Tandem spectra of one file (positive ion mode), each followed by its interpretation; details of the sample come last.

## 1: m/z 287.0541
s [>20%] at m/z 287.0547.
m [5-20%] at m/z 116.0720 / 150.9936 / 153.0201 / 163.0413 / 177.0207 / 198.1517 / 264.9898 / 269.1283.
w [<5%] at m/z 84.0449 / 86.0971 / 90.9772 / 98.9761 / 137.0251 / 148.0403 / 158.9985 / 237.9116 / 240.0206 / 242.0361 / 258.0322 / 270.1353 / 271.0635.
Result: Low-mass fragments fit 86.0971 C5H12N+, 84.0449 C4H6NO+. Commonly read as 86.0971 (leucine or isoleucine immonium), 84.0449 (glutamate or glutamine fragment), though other structures fit. No formula scored well. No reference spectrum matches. It comes off at 134 s.

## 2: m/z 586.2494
s [>20%] at m/z 149.0600 [C9H9O2+] / 177.0548 [C10H9O3+] / 181.0859 [C10H13O3+] / 209.0810 [C11H13O4+].
m [5-20%] at m/z 86.0974 / 93.0346 / 106.0425 / 121.0661 / 137.0252 / 153.0931 / 155.0360 / 161.0620 / 191.0702 [C11H11O3+] / 210.0846 / 227.1277 [C12H19O4+] / 569.1326.
w [<5%] at m/z 193.0871 [C11H13O3+].
Result: Tentatively Citrusin B, COc1cc(C(O)C(CO)Oc2c(OC)cc(C=CCO)cc2OC)ccc1OC1OC(CO)C(O)C(O)C1O or a related isomer (C27H36O13, [M+NH4]+). A better scan would help confirm this. (p = 0.52). It comes off at 137 s.
Chance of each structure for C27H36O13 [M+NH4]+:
- 0.27 Citrusin B, COc1cc(C(O)C(CO)Oc2c(OC)cc(C=CCO)cc2OC)ccc1OC1OC(CO)C(O)C(O)C1O
- 0.10 Guaiacylglycerol beta-sinapyl ether 7-O-glucoside, COc1cc(C(OC2OC(CO)C(O)C(O)C2O)C(CO)Oc2c(OC)cc(C=CCO)cc2OC)ccc1O
- 0.03 COc1cc(C(O)C(CO)Oc2c(OC)cc(C=CCOC3OC(CO)C(O)C(O)C3O)cc2OC)ccc1O
- 0.60 none of these

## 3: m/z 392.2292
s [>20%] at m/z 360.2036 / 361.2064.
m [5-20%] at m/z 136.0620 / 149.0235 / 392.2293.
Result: Mass differences fit CH4O to 360.2036. No formula scored well. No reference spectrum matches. It comes off at 144 s.

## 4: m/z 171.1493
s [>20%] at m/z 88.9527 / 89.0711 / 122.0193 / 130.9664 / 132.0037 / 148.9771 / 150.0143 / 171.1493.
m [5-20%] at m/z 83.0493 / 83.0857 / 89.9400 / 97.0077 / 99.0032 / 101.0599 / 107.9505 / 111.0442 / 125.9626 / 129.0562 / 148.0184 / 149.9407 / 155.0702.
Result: Tentative composition C9H19N2O+. This ion alone may not settle the call. Much of the strong signal is not assigned to this ion. It comes off at 139 s.

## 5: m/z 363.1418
s [>20%] at m/z 363.1418 [C17H24NaO7+ (precursor)].
m [5-20%] at m/z 203.0526 [C6H12NaO6+].
w [<5%] at m/z 120.0821 / 136.0619 / 138.0569 / 149.0250 / 171.1490 / 185.0445 [C8H9O5+] / 204.0596 / 278.1754 / 347.2326.
Result: Ion C17H24NaO7+, likely [M+Na]+ of C17H24O7; structure open. A better scan would help confirm this. (p = 0.72). It comes off at 141 s.

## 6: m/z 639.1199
s [>20%] at m/z 127.0391 [C6H7O3+] / 137.0235 [C7H5O3+] / 287.0547 [C15H11O6+] / 303.0856 [C16H15O6+] / 305.0653 [C15H13O7+].
m [5-20%] at m/z 97.0288 [C5H5O2+] / 109.0284 [C6H5O2+] / 138.0271 / 153.0182 [C7H5O4+] / 171.0290 [C7H7O5+] / 179.0338 [C9H7O4+] / 288.0587 / 361.0236 [C9H13O15+].
w [<5%] at m/z 81.0343 [C5H5O+] / 177.0569 / 195.0313 / 306.0743.
Result: Ion C27H27O18+, likely [M+H]+ of C27H26O18; structure open. (p = 0.72). It comes off at 145 s.
Chance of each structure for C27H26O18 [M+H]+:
- 0.10 O=C(O)CC(=O)OCC1OC(OC2=C(c3ccc(O)c(O)c3)OC3C=C(O)C=C(O)C3C2=O)C(O)C(OC(=O)CC(=O)O)C1O (in silico)
- 0.05 O=C(O)CC(=O)OCC1OC(OC2=C(c3ccc(O)c(O)c3)OC3C=C(O)C=C(O)C3C2=O)C(O)C(O)C1OC(=O)CC(=O)O (in silico)
- 0.85 none of these

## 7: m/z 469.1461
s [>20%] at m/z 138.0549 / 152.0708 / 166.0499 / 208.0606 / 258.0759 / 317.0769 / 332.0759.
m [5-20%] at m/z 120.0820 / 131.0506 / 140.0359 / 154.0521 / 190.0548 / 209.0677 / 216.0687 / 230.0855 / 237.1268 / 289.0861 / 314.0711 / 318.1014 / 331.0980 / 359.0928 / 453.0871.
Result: Probably not a sample metabolite as such: calcium adduct ion, CaC17H30N2O9Na+. (p = 0.59). It comes off at 137 s.

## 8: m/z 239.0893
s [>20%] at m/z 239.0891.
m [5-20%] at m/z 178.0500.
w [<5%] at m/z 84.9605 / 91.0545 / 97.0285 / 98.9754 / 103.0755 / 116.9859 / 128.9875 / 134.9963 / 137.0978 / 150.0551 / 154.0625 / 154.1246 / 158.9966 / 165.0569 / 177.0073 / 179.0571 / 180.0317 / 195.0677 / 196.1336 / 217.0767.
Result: Composition C10H16NaO5+; not identified further. This ion alone may not settle the call. It comes off at 140 s.

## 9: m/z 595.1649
s [>20%] at m/z 118.0865 / 137.0251 / 209.0845 / 295.0593 [C17H11O5+] / 303.0494 [C15H11O7+] / 307.0597 [C18H11O5+] / 325.0759 [C11H17O11+] / 337.0768 [C12H17O11+] / 349.0771 [C13H17O11+] / 391.0883 [C15H19O12+] / 409.0919 / 421.0997 [C16H21O13+] / 439.1043 / 457.1214 [C16H25O15+] / 481.1139 [C25H21O10+] / 523.1325 / 541.1448.
m [5-20%] at m/z 287.0571 / 379.0846 / 463.1111 [C18H23O14+] / 493.1187 [C19H25O15+] / 559.1574.
Result: Tentative composition C27H31O15+. (p = 0.81). It comes off at 145 s.

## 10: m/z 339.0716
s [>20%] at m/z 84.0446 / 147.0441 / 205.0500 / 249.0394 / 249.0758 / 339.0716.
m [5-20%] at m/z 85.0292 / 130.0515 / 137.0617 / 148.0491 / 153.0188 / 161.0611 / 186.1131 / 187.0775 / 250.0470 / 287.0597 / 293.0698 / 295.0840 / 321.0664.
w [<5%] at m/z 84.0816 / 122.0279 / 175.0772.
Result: Low-mass fragments fit 85.0292 C4H5O2+, 84.0446 C4H6NO+. Commonly read as 84.0446 (glutamate or glutamine fragment), though other structures fit. No formula scored well. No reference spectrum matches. It comes off at 135 s.

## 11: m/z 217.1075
s [>20%] at m/z 111.0441 [C6H7O2+] / 129.0546 [C6H9O3+ loss of C4H8O2] / 155.0704 [C8H11O3+ loss of C2H6O2] / 173.0810 [C8H13O4+ loss of C2H4O] / 217.1073 [C10H17O5+ (precursor)].
m [5-20%] at m/z 83.0493 [C5H7O+] / 89.0598 [C4H9O2+] / 98.9754 / 101.0598 [C5H9O2+] / 112.0473 / 116.9859 / 150.0550 / 156.0739 / 158.9966 / 174.0843 / 178.0500 / 199.0965 [C10H15O4+ loss of H2O].
w [<5%] at m/z 91.0543 [C7H7+] / 97.0286 [C5H5O2+] / 127.0754 [C7H11O2+ loss of C3H6O3] / 177.0072 / 179.0577.
Result: Tentatively Lactone G (AA-DEG), O=C1CCCCC(=O)OCCOCCO1 (C10H16O5, [M+H]+). (p = 0.61). It comes off at 140 s.
Chance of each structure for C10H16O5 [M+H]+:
- 0.61 Lactone G (AA-DEG), O=C1CCCCC(=O)OCCOCCO1
- 0.39 none of these

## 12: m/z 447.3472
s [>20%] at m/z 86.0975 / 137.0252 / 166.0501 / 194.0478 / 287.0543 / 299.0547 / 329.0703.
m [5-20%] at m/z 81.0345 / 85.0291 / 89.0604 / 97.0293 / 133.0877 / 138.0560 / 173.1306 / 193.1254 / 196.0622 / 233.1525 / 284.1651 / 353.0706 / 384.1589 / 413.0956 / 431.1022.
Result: Low-mass fragments fit 138.0560 C7H8NO2+, 97.0293 C5H5O2+, 89.0604 C4H9O2+, 85.0291 C4H5O2+, 81.0345 C5H5O+. No formula scored well. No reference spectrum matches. It comes off at 142 s.

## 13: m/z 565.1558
s [>20%] at m/z 295.0596 [C17H11O5+] / 307.0595 [C18H11O5+] / 325.0705 [C18H13O6+] / 337.0705 [C19H13O6+] / 349.0709 / 361.0707 / 379.0815 / 380.0848 / 391.0814 / 397.0923 [C21H17O8+] / 403.0813 [C23H15O7+] / 409.0919 / 410.0956 / 427.1030 [C22H19O9+] / 428.1063 / 433.0924 [C24H17O8+] / 481.1131 [C25H21O10+ loss of CH8O4] / 493.1130 [C26H21O10+ loss of H8O4] / 499.1232 [C25H23O11+ loss of CH6O3] / 511.1236 [C26H23O11+ loss of 3 H2O] / 529.1342 [C26H25O12+ loss of 2 H2O].
m [5-20%] at m/z 392.0850.
Result: Composition C26H29O14+; not identified further. Class: Flavonoids. (p = 1.00). It comes off at 135 s.

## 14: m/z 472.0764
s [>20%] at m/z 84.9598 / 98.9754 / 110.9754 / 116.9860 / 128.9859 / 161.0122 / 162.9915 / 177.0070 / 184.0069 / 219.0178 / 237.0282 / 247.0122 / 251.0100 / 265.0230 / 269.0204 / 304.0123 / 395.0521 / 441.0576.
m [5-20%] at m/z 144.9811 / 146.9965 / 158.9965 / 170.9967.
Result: Reads as metal adduct ion. (p = 0.78). It comes off at 143 s.

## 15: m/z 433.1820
s [>20%] at m/z 166.0500 [C8H8NO3+] / 194.0449 [C9H8NO4+] / 196.0605 [C9H10NO4+].
m [5-20%] at m/z 167.0535 / 195.0521 / 224.0556 [C10H10NO5+] / 226.0713 [C10H12NO5+].
Result: Ion C18H29N2O10+, likely [M+NH4]+ of C18H25NO10; structure open. (p = 0.81). It comes off at 143 s.

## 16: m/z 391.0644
s [>20%] at m/z 149.0235 [C8H5O3+] / 245.0264 [C7H10NaO8+] / 360.2034.
m [5-20%] at m/z 86.0965 / 136.0620 / 147.0443 [C9H7O2+] / 150.0268 / 166.0524 / 167.0340 [C8H7O4+] / 194.0449 / 239.0891.
w [<5%] at m/z 287.0558 [C15H11O6+] / 361.2053.
Result: [M+Na]+ of C16H16O10; probably COC(=O)C(O)(CC(=O)O)C(OC(=O)C=Cc1ccc(O)cc1)C(=O)O or a near isomer. A better scan would help confirm this. (p = 0.77). It comes off at 138 s.
Chance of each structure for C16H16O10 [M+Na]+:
- 0.22 COC(=O)C(O)(CC(=O)O)C(OC(=O)C=Cc1ccc(O)cc1)C(=O)O
- 0.78 none of these

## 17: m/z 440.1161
s [>20%] at m/z 95.0104 [C3H4NaO2+] / 96.0183 / 97.0260 [C3H6NaO2+] / 113.0210 [C3H6NaO3+] / 125.0211 [C4H6NaO3+] / 127.0368 [C4H8NaO3+] / 128.0444 / 141.0523 [C5H10NaO3+] / 157.0472 [C5H10NaO4+] / 169.0473 [C6H10NaO4+] / 185.0422 [C6H10NaO5+] / 186.0501 / 230.0428 [C10H9NNaO4+] / 231.0482 [C7H12NaO7+] / 246.0372 [C10H9NNaO5+] / 266.9823 / 409.0979 [C16H20NNaO10+•] / 410.1019.
m [5-20%] at m/z 83.0105 [C2H4NaO2+] / 114.0290 / 158.0552 / 247.0408.
Result: Ion C17H23NNaO11+, likely [M+Na]+ of C17H23NO11; structure open. (p = 0.78). It comes off at 142 s.
Chance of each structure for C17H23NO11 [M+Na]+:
- 0.44 HDM2BOA-glucoside, COc1ccc2c(c1OC)OC(OC1OC(CO)C(O)C(O)C1O)C(=O)N2OC
- 0.56 none of these

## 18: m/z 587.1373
s [>20%] at m/z 149.0598 [C9H9O2+] / 177.0548 [C10H9O3+] / 181.0859 [C10H13O3+] / 209.0811 [C11H13O4+] / 210.0847 / 569.1281 [C26H26NaO13+ loss of H2O] / 587.1374 [C26H28NaO14+ (precursor)].
m [5-20%] at m/z 93.0338 [C6H5O+] / 106.0426 / 121.0648 [C8H9O+] / 125.0612 / 150.0632 / 153.0932 / 161.0601 [C10H9O2+] / 178.0601 / 182.0917 / 191.0732 / 193.0884 / 227.1285 [C12H19O4+] / 551.1265 / 570.1293.
w [<5%] at m/z 133.0300.
Result: Ion C26H28NaO14+, likely [M+Na]+ of C26H28O14; structure open. (p = 0.74). It comes off at 135 s.

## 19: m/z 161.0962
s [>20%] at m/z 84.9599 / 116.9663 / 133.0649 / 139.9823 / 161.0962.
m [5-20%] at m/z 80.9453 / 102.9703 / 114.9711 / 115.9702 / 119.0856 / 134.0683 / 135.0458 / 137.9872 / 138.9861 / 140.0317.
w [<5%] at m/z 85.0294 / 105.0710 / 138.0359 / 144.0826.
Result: Tentative composition C11H13O+. A better scan would help confirm this. Much of the strong signal is not assigned to this ion. It comes off at 141 s.

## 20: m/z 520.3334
s [>20%] at m/z 89.0598 [C4H9O2+ (*CCOCCO)] / 133.0860 [C6H13O3+ (*CCOCCOCCO)] / 271.0598 / 272.0632.
m [5-20%] at m/z 87.0442 [C4H7O2+] / 134.0891 / 177.1121 [C8H17O4+ (*CCOCCOCCOCCO)] / 273.0656 / 503.3054 [C22H47O12+ loss of NH3].
w [<5%] at m/z 86.0965.
Result: Likely undecaethylene glycol, OCCOCCOCCOCCOCCOCCOCCOCCOCCOCCOCCO (C22H46O12, [M+NH4]+). Class: Organooxygen compounds. (p = 0.76). It comes off at 138 s.
Chance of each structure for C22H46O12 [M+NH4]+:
- 0.76 undecaethylene glycol, OCCOCCOCCOCCOCCOCCOCCOCCOCCOCCOCCO
- 0.24 none of these

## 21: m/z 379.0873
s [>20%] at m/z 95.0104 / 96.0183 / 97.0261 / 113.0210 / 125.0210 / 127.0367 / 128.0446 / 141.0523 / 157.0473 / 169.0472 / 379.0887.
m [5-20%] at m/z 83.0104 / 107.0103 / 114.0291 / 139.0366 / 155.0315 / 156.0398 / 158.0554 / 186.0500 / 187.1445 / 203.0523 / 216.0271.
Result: Low-mass fragments fit 96.0183 C3H2N3O+. No formula scored well. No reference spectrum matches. It comes off at 142 s.

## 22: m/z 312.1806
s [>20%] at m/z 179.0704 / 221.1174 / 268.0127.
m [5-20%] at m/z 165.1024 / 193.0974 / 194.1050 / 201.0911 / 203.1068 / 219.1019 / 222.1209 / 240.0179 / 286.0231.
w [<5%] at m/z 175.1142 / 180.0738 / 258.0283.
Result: Mass differences fit C3H9NO2 to 221.1174. Ranked ion formulas (unconfirmed): C16H26NO5+ (score 0.18, explains 44%). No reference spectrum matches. It comes off at 140 s.

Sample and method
Species: Zea mays with Bacillus subtilis
Mass spectrometer: Q-Exactive
Study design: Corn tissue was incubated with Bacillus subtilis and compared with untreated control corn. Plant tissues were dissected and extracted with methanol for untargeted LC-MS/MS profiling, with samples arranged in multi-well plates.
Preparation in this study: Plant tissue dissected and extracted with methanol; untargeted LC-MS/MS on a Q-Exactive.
Treatment: Bacillus subtilis inoculation
Extract: methanol
Material: corn plant tissue
Project: Corn-Bacillus Interaction V
